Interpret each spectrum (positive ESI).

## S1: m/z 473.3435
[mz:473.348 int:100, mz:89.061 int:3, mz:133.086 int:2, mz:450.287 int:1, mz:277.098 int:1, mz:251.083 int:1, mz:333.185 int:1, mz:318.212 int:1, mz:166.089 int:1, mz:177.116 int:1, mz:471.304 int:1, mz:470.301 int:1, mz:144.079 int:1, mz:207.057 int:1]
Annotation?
Tentative composition C24H50NaO7+. A better scan would help confirm this. RT = 440 s

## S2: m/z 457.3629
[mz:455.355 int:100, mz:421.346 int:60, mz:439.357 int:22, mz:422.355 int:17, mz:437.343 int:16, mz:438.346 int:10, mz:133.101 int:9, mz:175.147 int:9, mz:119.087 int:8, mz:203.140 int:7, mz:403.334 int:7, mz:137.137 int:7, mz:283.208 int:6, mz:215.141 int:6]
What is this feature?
Tentative composition C30H47O3+. What was isolated is the M+2 isotope of that ion. RT = 483 s

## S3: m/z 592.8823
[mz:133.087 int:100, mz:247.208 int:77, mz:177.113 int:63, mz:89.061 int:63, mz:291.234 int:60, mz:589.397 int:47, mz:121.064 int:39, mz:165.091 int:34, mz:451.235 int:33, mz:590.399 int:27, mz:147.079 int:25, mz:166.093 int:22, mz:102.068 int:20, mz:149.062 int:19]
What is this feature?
Fragments with one fitting formula: 89.061 C4H9O2+. RT = 426 s

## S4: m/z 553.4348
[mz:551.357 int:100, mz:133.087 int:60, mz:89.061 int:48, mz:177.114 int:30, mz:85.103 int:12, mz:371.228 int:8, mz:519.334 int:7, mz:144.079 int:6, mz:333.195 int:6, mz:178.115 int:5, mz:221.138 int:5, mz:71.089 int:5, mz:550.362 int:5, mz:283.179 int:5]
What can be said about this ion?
Ion C29H61O9+, likely [M+H]+ of C29H60O9; structure open. Class: Organooxygen compounds. A better scan would help confirm this. RT = 437 s.
Chance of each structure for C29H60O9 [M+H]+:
CCCCCCCCCCCCCOCCOCCOCCOCCOCCOCCOCCOCCO 0.19
something else 0.81
Assigned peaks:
85.103: C6H13+
89.061: C4H9O2+
133.087: C6H13O3+
177.114: C8H17O4+
221.138: C10H21O5+
371.228: C16H35O9+

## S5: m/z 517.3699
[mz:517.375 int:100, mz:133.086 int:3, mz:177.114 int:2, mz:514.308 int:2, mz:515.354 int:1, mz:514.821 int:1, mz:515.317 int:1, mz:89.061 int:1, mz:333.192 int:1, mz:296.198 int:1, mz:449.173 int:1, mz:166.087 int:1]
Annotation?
Ion C26H54NaO8+, likely [M+Na]+ of C26H54O8; structure open. Class: Organooxygen compounds. Another ion of the same compound would help confirm this. RT = 440 s.
Assigned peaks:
89.061: C4H9O2+
133.086: C6H13O3+
177.114: C8H17O4+
333.192: C14H30NaO7+
517.375: C26H54NaO8+ precursor

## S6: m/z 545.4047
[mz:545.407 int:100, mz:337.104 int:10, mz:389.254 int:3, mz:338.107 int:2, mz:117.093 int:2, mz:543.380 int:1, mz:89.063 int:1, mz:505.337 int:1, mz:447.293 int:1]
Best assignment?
Tentative composition C28H58NaO8+. Another ion of the same compound would help confirm this. RT = 474 s

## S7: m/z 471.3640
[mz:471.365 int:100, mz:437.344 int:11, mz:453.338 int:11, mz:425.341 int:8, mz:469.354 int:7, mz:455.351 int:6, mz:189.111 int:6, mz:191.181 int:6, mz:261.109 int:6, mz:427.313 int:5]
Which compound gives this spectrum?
Tentative composition C29H47N2O3+. A better scan would help confirm this. RT = 476 s

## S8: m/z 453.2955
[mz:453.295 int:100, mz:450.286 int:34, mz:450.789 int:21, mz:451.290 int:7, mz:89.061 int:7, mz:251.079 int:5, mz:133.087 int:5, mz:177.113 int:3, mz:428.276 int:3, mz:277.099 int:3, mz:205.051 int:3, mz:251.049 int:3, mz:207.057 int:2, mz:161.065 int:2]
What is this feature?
Fragments with one fitting formula: 89.061 C4H9O2+. RT = 432 s

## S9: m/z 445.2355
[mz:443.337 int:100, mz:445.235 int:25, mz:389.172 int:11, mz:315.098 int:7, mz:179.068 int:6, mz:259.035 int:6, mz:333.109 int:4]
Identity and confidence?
Tentative composition C20H39NaO7P+. A better scan would help confirm this. Some main peaks are unassigned, so the spectrum may be mixed. RT = 447 s

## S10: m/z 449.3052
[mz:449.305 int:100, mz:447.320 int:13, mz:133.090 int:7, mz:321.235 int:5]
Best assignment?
Tentative composition C28H42NaO3+. Another ion of the same compound would help confirm this. RT = 480 s

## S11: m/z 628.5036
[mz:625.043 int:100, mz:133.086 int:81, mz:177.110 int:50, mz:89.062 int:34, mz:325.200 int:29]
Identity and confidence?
Ion C32H70NO10+, likely [M+NH4]+ of C32H66O10; structure open. A better scan would help confirm this. RT = 481 s.
Chance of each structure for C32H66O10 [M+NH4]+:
CCCCCCCCCCCCCCOCCOCCOCCOCCOCCOCCOCCOCCOCCO 0.35
CCCCCCCCOCCOCCOCCOCCOCCOCCOCCOCCOCCOCCCCCC 0.04
CCCCCCCOCCOCCOCCOCCOCCOCCOCCOCCOCCOCCCCCCC 0.04
something else 0.57
Assigned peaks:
133.086: C6H13O3+
177.110: C8H17O4+
325.200: C18H29O5+

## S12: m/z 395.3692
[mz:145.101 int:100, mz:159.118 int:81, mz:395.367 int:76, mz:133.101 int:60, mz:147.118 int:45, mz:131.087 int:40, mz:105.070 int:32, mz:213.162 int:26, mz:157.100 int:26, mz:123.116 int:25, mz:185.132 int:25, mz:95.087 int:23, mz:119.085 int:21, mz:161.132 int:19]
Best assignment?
Tentative composition C29H47+. Class: Steroids and steroid derivatives. RT = 466 s.
Chance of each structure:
Ikshusterol, CCC(CCC(C)C1CCC2C3C(O)C=C4CC(O)CCC4(C)C3CCC12C)C(C)C as [M+H-2H2O]+ 0.19
Stigmast-4-ene-3,6-diol, CCC(CCC(C)C1CCC2C3CC(O)C4=CC(O)CCC4(C)C3CCC12C)C(C)C as [M+H-2H2O]+ 0.04
CCC(CCC(C)C1CCC2C3C=CC4=CC=CCC4(C)C3CCC12C)C(C)C as [M+H]+ 0.04
something else 0.73
Assigned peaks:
95.087: C7H11+
105.070: C8H9+
119.085: C9H11+
123.116: C9H15+
131.087: C10H11+
133.101: C10H13+
145.101: C11H13+
147.118: C11H15+
157.100: C12H13+
159.118: C12H15+
161.132: C12H17+
185.132: C14H17+
213.162: C16H21+
395.367: C29H47+ precursor

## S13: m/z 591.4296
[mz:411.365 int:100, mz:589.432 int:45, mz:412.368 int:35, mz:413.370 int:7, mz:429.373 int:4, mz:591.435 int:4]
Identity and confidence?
Ion C35H59O7+, likely [M+H]+ of C35H58O7; structure open. A better scan would help confirm this. RT = 478 s.
Chance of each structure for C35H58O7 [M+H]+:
CCC(CCC(C)C1CCC2C3C(=O)C=C4CC(OC5OC(CO)C(O)C(O)C5O)CCC4(C)C3CCC12C)C(C)C 0.38
something else 0.62
Assigned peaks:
411.365: C29H47O+
429.373: C29H49O2+

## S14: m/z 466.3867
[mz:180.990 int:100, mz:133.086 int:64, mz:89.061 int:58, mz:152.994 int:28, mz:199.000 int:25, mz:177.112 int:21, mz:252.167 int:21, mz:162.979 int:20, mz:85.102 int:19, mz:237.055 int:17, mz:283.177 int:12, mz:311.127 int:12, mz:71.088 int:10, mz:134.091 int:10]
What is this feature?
Fragments with one fitting formula: 89.061 C4H9O2+, 85.102 C6H13+. RT = 449 s

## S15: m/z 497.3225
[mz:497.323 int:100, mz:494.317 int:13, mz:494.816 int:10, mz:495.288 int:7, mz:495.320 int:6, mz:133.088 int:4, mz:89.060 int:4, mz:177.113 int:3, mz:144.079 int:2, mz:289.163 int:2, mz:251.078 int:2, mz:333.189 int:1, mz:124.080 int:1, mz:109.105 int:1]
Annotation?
Fragments with one fitting formula: 89.060 C4H9O2+. RT = 431 s

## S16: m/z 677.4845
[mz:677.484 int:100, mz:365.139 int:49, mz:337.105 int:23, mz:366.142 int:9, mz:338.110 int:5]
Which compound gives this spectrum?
Tentative composition C34H70NaO11+. Another ion of the same compound would help confirm this. RT = 466 s

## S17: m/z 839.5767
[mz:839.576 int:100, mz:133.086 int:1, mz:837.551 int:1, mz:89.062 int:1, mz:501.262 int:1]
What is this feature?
Tentative composition C41H84NaO15+. A better scan would help confirm this. RT = 442 s

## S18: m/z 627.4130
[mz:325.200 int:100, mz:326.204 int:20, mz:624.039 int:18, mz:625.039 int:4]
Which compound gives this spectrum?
Tentative composition C32H60NaO10+. A better scan would help confirm this. RT = 447 s

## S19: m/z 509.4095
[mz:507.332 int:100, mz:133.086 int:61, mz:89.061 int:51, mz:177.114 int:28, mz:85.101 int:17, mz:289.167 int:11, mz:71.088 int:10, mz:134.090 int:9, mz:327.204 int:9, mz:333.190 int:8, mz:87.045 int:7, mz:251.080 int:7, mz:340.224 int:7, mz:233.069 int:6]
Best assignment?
Ion C27H57O8+, likely [M+H]+ of C27H56O8; structure open. A better scan would help confirm this. RT = 438 s.
Chance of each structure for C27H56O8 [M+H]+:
CCCCCCCCCCCCCOCCOCCOCCOCCOCCOCCOCCO 0.10
CC(C)CCCCCCCCCCOCCOCCOCCOCCOCCOCCOCCO 0.08
something else 0.82
Assigned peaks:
85.101: C6H13+
87.045: C4H7O2+
327.204: C14H31O8+

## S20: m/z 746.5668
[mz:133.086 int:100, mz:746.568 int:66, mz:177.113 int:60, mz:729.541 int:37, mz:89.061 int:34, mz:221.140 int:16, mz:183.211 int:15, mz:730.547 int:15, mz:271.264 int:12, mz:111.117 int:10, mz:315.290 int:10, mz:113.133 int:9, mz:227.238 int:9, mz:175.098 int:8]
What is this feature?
[M+NH4]+ of C37H76O13; a weak lead is CCCCCCCCCCCCCOCCOCCOCCOCCOCCOCCOCCOCCOCCOCCOCCOCCO or something close to it. Class: Organooxygen compounds. A better scan would help confirm this. RT = 442 s.
Chance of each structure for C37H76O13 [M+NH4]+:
CCCCCCCCCCCCCOCCOCCOCCOCCOCCOCCOCCOCCOCCOCCOCCOCCO 0.36
something else 0.64
Assigned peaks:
89.061: C4H9O2+
111.117: C8H15+
113.133: C8H17+
133.086: C6H13O3+
175.098: C8H15O4+
177.113: C8H17O4+
183.211: C13H27+
221.140: C10H21O5+
227.238: C15H31O+
271.264: C17H35O2+
315.290: C19H39O3+
729.541: C37H77O13+ (loss of NH3)
746.568: C37H80NO13+ precursor

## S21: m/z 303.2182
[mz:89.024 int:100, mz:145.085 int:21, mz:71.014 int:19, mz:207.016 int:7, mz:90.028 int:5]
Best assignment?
[M+H]+ of C16H30O5; best candidate, uncertain: dibutyl 2-butoxybutanedioate, CCCCOC(=O)CC(OCCCC)C(=O)OCCCC. RT = 445 s.
Chance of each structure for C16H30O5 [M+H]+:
dibutyl 2-butoxybutanedioate, CCCCOC(=O)CC(OCCCC)C(=O)OCCCC 0.59
bis(2-methylpropyl) 2-(2-methylpropoxy)butanedioate, CC(C)COC(=O)CC(OCC(C)C)C(=O)OCC(C)C 0.09
something else 0.32
Assigned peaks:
71.014: C3H3O2+
89.024: C3H5O3+
145.085: C7H13O3+

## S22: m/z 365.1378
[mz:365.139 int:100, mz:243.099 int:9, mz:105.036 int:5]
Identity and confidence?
Tentative composition C20H22NaO5+. RT = 474 s.
Chance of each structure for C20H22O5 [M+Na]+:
Di(propylene glycol) dibenzoate, CC(COCC(C)OC(=O)c1ccccc1)OC(=O)c1ccccc1 0.29
2-(2-benzoyloxypropoxy)propyl benzoate, CC(COC(=O)c1ccccc1)OCC(C)OC(=O)c1ccccc1 0.09
3-(3-benzoyloxypropoxy)propyl benzoate, O=C(OCCCOCCCOC(=O)c1ccccc1)c1ccccc1 0.06
[2-(benzoyloxymethyl)-2-(hydroxymethyl)butyl] benzoate, CCC(CO)(COC(=O)c1ccccc1)COC(=O)c1ccccc1 0.05
something else 0.51
Assigned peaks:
243.099: C13H16NaO3+
365.139: C20H22NaO5+ precursor

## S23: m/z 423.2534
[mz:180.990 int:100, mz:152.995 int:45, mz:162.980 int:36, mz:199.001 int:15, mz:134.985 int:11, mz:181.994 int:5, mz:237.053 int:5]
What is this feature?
[M+H]+ of C20H39O7P; best candidate, uncertain: dibutyl 2-dibutoxyphosphorylbutanedioate, CCCCOC(=O)CC(C(=O)OCCCC)P(=O)(OCCCC)OCCCC. A better scan would help confirm this. RT = 446 s.
Chance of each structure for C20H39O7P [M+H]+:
dibutyl 2-dibutoxyphosphorylbutanedioate, CCCCOC(=O)CC(C(=O)OCCCC)P(=O)(OCCCC)OCCCC 0.54
something else 0.46
Assigned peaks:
134.985: C3H4O4P+
152.995: C3H6O5P+
162.980: C4H4O5P+
180.990: C4H6O6P+
237.053: C8H14O6P+

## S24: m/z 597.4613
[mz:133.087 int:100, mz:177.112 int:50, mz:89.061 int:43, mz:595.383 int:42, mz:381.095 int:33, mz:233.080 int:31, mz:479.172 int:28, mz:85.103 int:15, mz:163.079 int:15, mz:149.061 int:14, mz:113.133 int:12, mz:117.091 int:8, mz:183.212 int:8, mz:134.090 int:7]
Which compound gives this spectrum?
Ion C31H65O10+, likely [M+H]+ of C31H64O10; structure open. Class: Organooxygen compounds. A better scan would help confirm this. RT = 437 s.
Chance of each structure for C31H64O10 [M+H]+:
CCCCCCCCCCCCCOCCOCCOCCOCCOCCOCCOCCOCCOCCO 0.21
CC(C)CCCCCCCCCCOCCOCCOCCOCCOCCOCCOCCOCCOCCO 0.03
CCCCCCCCCCC(C)COCCOCCOCCOCCOCCOCCOCCOCCOCCO 0.03
something else 0.73
Assigned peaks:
85.103: C6H13+
89.061: C4H9O2+
113.133: C8H17+
117.091: C6H13O2+
133.087: C6H13O3+
149.061: C9H9O2+
177.112: C8H17O4+
183.212: C13H27+

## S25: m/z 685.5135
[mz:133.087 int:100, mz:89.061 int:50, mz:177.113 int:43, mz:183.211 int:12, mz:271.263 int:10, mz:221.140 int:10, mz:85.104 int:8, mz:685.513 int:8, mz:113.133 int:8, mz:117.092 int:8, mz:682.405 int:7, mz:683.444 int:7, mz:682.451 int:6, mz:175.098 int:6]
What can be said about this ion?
Ion C35H73O12+, likely [M+H]+ of C35H72O12; structure open. Class: Organooxygen compounds. RT = 444 s.
Chance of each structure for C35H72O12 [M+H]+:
CCCCCCCCCCCCCOCCOCCOCCOCCOCCOCCOCCOCCOCCOCCOCCO 0.42
CC(C)CCCCCCCCCCOCCOCCOCCOCCOCCOCCOCCOCCOCCOCCOCCO 0.05
something else 0.53
Assigned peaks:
89.061: C4H9O2+
113.133: C8H17+
117.092: C6H13O2+
133.087: C6H13O3+
175.098: C8H15O4+
177.113: C8H17O4+
183.211: C13H27+
221.140: C10H21O5+
271.263: C17H35O2+
685.513: C35H73O12+ precursor

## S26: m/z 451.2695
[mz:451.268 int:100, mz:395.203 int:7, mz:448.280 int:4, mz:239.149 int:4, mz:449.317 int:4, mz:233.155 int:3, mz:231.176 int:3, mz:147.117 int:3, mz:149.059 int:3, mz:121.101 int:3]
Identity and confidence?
Tentative composition C23H40NaO7+. Another ion of the same compound would help confirm this. RT = 471 s.
Assigned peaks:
147.117: C11H15+
231.176: C16H23O+
233.155: C15H21O2+
239.149: C10H23O6+
395.203: C19H32NaO7+ (loss of C4H8)
451.268: C23H40NaO7+ precursor

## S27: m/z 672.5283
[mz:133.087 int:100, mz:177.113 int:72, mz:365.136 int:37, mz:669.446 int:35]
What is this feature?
Tentative composition C34H74NO11+. RT = 480 s.
Chance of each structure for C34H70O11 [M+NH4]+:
CCCCCCCCCCCCCCOCCOCCOCCOCCOCCOCCOCCOCCOCCOCCO 0.37
something else 0.63
Assigned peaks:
133.087: C6H13O3+
177.113: C8H17O4+

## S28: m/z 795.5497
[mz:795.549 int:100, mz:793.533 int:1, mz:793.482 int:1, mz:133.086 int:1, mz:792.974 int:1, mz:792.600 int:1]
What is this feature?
Tentative composition C39H80NaO14+. Another ion of the same compound would help confirm this. RT = 433 s

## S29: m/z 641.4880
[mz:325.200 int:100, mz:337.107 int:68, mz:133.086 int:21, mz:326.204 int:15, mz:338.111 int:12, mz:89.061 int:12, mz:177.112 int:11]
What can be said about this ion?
Composition C33H69O11+; not identified further. Class: Organooxygen compounds. A better scan would help confirm this. RT = 444 s.
Assigned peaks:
89.061: C4H9O2+
133.086: C6H13O3+
177.112: C8H17O4+
325.200: C18H29O5+

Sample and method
Organism or sample type: Homo sapiens
Mass spectrometer: maXis
Study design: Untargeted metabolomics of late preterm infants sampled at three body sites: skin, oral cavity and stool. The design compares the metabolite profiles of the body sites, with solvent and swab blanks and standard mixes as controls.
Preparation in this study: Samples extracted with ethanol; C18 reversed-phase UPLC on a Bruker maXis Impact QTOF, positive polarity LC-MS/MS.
Method: C18 RP-UPLC maXis Impact positive mode
Material: skin swab
Clinical group: healthy late preterm infant
